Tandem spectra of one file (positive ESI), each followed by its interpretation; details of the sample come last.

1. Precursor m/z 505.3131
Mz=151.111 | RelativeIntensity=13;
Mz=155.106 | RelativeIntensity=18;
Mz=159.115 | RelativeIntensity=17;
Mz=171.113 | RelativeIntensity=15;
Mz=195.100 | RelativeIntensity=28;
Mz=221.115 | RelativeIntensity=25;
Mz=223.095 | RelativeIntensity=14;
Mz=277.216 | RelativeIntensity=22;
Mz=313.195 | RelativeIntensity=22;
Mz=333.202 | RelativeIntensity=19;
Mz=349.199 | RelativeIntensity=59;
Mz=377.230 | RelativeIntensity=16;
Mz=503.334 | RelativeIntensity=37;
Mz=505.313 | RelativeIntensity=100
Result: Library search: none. No formula scored well. Low-mass fragments fit 155.106 C9H15O2+. It comes off at 3.4 min.

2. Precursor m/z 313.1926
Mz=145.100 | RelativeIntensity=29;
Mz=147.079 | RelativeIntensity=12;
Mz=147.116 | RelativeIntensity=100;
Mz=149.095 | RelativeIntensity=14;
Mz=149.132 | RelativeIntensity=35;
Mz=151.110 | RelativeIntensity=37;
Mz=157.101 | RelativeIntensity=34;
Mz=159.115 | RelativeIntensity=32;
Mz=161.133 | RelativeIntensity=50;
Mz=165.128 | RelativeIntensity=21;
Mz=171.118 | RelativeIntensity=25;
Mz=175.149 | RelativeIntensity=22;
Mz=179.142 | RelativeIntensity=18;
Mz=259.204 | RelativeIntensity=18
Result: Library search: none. No formula scored well. Low-mass fragments fit 157.101 C12H13+. It comes off at 3.5 min.

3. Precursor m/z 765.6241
Mz=277.215 | RelativeIntensity=4;
Mz=319.244 | RelativeIntensity=5;
Mz=337.253 | RelativeIntensity=17 | annotation=C24H33O+;
Mz=338.256 | RelativeIntensity=4;
Mz=363.250 | RelativeIntensity=5;
Mz=377.268 | RelativeIntensity=3;
Mz=391.283 | RelativeIntensity=6 | annotation=C24H39O4+;
Mz=405.261 | RelativeIntensity=8;
Mz=411.326 | RelativeIntensity=100 | annotation=C28H43O2+;
Mz=412.331 | RelativeIntensity=29;
Mz=413.329 | RelativeIntensity=4;
Mz=427.258 | RelativeIntensity=6;
Mz=429.336 | RelativeIntensity=34;
Mz=430.340 | RelativeIntensity=9
Result: Tentative composition C46H85O8+. It comes off at 3.1 min.

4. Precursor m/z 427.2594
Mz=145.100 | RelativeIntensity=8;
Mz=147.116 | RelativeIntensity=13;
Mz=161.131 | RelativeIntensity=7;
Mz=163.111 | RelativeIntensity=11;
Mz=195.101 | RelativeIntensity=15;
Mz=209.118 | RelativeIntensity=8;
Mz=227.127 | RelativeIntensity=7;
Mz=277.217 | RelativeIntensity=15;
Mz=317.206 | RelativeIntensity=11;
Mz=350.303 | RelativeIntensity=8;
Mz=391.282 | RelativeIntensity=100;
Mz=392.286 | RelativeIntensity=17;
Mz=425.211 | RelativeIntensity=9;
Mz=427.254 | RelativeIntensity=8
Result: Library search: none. No formula scored well. Losses from the precursor: HCl to 391.282. It comes off at 3.2 min.

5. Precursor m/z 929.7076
Mz=213.163 | RelativeIntensity=2;
Mz=227.143 | RelativeIntensity=2;
Mz=229.159 | RelativeIntensity=2;
Mz=319.242 | RelativeIntensity=4;
Mz=337.253 | RelativeIntensity=14 | annotation=C24H33O+;
Mz=338.256 | RelativeIntensity=3;
Mz=355.265 | RelativeIntensity=2;
Mz=411.326 | RelativeIntensity=100 | annotation=C28H43O2+;
Mz=412.329 | RelativeIntensity=30;
Mz=413.333 | RelativeIntensity=5;
Mz=429.337 | RelativeIntensity=61 | annotation=C28H45O3+;
Mz=430.340 | RelativeIntensity=20;
Mz=431.343 | RelativeIntensity=3;
Mz=447.348 | RelativeIntensity=4 | annotation=C28H47O4+
Result: Tentative composition C56H97O10+. It comes off at 3.1 min.
Ranked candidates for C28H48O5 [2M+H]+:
CC(C)COC(=O)CCC(C)C1CCC2C3C(O)CC4CC(O)CCC4(C)C3CC(O)C12C, p=0.10
CC(CCC(=O)OC(C)(C)C)C1CCC2C3C(O)CC4CC(O)CCC4(C)C3CC(O)C12C, p=0.04
CCC(C)OC(=O)CCC(C)C1CCC2C3C(O)CC4CC(O)CCC4(C)C3CC(O)C12C, p=0.04
other, p=0.82

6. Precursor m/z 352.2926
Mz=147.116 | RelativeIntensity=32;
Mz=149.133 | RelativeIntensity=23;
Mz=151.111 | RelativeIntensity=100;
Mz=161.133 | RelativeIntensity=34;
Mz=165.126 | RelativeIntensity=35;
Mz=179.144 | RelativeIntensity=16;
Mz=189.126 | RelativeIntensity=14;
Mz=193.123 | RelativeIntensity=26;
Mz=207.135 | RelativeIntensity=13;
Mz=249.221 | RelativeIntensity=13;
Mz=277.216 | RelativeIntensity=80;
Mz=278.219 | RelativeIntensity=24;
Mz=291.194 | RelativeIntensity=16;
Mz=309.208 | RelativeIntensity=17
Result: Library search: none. No formula scored well. It comes off at 3.4 min.

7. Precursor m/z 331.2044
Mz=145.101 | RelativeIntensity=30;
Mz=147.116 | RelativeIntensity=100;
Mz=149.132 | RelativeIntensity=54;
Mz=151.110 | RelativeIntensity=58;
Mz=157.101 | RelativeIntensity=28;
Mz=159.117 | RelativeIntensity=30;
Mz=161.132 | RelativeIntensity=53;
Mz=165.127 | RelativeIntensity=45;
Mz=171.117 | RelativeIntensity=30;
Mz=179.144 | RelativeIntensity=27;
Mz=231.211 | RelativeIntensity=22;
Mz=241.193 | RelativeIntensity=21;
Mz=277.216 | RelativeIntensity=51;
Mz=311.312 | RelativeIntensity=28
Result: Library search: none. No formula scored well. Low-mass fragments fit 157.101 C12H13+. It comes off at 3.5 min.

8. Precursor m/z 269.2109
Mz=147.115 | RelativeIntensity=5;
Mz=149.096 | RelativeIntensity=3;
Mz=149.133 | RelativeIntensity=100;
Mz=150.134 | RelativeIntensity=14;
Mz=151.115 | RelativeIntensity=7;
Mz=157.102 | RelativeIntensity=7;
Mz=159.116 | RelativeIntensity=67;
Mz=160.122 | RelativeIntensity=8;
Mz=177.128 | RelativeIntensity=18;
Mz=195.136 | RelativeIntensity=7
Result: Tentative composition C16H29O3+. It comes off at 3.3 min.

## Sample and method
Mass spectrometer: maXis
Preparation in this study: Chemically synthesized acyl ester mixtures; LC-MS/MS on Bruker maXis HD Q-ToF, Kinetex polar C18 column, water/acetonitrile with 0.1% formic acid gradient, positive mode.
Run type: standard
Method: LC-MS/MS, maXis Q-ToF, positive mode
Material: synthetic acyl ester mixture with fatty acid C18:2
Project: Synthetic mixtures of acyl esters
Tags: acyl esters, lipid
